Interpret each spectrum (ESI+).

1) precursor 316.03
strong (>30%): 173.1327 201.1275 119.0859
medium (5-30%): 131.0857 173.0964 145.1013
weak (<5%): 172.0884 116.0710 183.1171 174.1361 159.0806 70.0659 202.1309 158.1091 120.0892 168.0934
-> Unknown. tR 30.1 min.

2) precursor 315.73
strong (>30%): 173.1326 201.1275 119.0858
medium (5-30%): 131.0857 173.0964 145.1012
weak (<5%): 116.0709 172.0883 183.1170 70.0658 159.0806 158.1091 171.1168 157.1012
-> Unknown. tR 30.1 min.

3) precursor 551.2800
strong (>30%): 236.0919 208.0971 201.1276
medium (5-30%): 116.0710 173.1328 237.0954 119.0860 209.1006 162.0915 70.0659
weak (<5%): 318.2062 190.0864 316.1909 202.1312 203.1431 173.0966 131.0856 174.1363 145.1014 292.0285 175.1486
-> By mass alone: 119.0860 C9H11+, 116.0710 C5H10NO2+, 70.0659 C4H8N+. tR 30.4 min.

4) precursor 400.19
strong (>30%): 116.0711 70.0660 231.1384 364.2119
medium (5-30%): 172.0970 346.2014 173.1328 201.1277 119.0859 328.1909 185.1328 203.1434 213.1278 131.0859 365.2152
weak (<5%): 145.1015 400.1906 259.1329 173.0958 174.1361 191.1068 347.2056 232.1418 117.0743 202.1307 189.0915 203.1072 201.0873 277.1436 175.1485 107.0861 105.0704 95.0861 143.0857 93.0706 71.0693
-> By mass alone: 131.0859 C10H11+, 119.0859 C9H11+, 116.0711 C5H10NO2+, 70.0660 C4H8N+. Often a marker: 70.0660 (proline immonium); isomers are possible. tR 30.2 min.

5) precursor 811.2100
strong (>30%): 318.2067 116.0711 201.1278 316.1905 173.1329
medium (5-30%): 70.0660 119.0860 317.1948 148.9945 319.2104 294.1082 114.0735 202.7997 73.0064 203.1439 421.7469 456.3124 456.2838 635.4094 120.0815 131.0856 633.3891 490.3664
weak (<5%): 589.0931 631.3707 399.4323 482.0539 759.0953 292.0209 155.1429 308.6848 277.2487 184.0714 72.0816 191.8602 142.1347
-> By mass alone: 131.0856 C10H11+, 120.0815 C8H10N+, 119.0860 C9H11+, 116.0711 C5H10NO2+, 70.0660 C4H8N+. Often a marker: 70.0660 (proline immonium); isomers are possible. tR 30.0 min.

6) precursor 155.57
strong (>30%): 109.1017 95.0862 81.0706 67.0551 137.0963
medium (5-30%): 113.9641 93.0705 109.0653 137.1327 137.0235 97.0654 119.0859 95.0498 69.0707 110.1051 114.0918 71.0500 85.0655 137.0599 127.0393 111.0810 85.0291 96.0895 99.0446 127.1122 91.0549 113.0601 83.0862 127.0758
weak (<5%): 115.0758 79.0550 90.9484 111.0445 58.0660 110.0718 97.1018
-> Unknown. tR 30.3 min.

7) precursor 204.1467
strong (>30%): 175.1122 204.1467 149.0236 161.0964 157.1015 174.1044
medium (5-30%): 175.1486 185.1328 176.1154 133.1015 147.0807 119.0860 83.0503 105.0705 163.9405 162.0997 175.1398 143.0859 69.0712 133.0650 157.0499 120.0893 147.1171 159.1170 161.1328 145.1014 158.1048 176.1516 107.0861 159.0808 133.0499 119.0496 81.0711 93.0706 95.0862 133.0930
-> By mass alone: 107.0861 C8H11+, 95.0862 C7H11+, 93.0706 C7H9+. tR 30.3 min.

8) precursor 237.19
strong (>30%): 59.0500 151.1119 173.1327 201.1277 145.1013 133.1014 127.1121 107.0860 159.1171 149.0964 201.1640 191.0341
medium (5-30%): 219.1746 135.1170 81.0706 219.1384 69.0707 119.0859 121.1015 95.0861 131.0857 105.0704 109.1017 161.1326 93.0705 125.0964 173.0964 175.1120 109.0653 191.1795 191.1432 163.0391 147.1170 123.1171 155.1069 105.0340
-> No confident match or formula. tR 30.3 min.

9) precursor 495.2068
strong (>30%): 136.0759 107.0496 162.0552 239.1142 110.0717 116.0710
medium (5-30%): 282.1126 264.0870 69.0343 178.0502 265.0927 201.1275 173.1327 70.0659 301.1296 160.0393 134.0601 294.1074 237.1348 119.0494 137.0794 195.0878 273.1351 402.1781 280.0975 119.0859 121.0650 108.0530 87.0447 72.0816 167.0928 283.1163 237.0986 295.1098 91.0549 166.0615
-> By mass alone: 119.0859 C9H11+, 116.0710 C5H10NO2+, 110.0717 C5H8N3+, 107.0496 C7H7O+, 91.0549 C7H7+, 87.0447 C4H7O2+, 72.0816 C4H10N+, 70.0659 C4H8N+, 69.0343 C4H5O+. Often a marker: 110.0717 (histidine immonium); isomers are possible. tR 30.1 min.

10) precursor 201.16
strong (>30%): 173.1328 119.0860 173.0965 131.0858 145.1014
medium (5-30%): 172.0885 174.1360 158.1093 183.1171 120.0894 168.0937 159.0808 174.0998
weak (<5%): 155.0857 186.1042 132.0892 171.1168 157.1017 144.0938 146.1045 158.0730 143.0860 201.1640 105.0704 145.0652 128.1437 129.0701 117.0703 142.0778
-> Unassigned. tR 30.4 min.

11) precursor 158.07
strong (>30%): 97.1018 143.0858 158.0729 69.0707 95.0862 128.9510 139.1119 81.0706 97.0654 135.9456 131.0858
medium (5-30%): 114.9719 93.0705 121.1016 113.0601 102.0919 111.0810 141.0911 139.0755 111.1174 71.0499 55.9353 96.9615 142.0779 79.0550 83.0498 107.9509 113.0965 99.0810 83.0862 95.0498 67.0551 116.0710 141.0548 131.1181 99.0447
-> By mass alone: 116.0710 C5H10NO2+, 113.0601 C6H9O2+, 99.0447 C5H7O2+, 97.0654 C6H9O+, 95.0862 C7H11+, 95.0498 C6H7O+, 93.0705 C7H9+, 83.0498 C5H7O+, 81.0706 C6H9+, 79.0550 C6H7+, 67.0551 C5H7+. tR 30.2 min.

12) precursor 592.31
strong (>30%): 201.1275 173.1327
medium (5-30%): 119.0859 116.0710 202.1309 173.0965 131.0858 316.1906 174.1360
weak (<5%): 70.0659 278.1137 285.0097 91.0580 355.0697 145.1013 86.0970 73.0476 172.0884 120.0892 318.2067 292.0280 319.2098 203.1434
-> By mass alone: 131.0858 C10H11+, 119.0859 C9H11+, 116.0710 C5H10NO2+. tR 30.0 min.

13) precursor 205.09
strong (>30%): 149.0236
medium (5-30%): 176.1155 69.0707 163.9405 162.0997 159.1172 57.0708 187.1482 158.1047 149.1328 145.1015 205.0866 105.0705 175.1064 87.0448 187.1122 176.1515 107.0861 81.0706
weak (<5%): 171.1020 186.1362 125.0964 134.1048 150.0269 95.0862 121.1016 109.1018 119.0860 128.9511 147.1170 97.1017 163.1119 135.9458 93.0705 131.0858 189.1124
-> By mass alone: 87.0448 C4H7O2+, 81.0706 C6H9+, 69.0707 C5H9+, 57.0708 C4H9+. tR 30.3 min.

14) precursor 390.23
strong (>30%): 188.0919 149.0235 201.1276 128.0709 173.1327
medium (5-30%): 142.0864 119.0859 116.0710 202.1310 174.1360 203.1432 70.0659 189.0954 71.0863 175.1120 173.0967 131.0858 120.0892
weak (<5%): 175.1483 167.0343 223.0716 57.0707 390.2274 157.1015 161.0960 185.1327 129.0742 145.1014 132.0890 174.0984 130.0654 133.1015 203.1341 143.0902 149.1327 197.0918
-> By mass alone: 131.0858 C10H11+, 119.0859 C9H11+, 116.0710 C5H10NO2+, 71.0863 C5H11+, 70.0659 C4H8N+. tR 30.3 min.

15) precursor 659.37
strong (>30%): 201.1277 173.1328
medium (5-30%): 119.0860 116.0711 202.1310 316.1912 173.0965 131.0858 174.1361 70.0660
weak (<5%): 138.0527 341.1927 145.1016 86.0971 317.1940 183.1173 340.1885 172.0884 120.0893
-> By mass alone: 131.0858 C10H11+, 119.0860 C9H11+, 116.0711 C5H10NO2+, 70.0660 C4H8N+. tR 30.4 min.

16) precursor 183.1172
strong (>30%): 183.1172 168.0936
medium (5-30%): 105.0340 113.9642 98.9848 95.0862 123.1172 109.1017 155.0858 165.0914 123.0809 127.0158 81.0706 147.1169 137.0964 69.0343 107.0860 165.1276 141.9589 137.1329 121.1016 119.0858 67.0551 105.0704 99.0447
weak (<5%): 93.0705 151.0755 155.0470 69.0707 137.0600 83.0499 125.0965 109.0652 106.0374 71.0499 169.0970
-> By mass alone: 155.0858 C12H11+, 105.0704 C8H9+, 67.0551 C5H7+. tR 30.3 min.

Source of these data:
Sample origin: Aspergillus aculeatus
Acquired on: Q Exactive
Study: FAC-MS A terreus
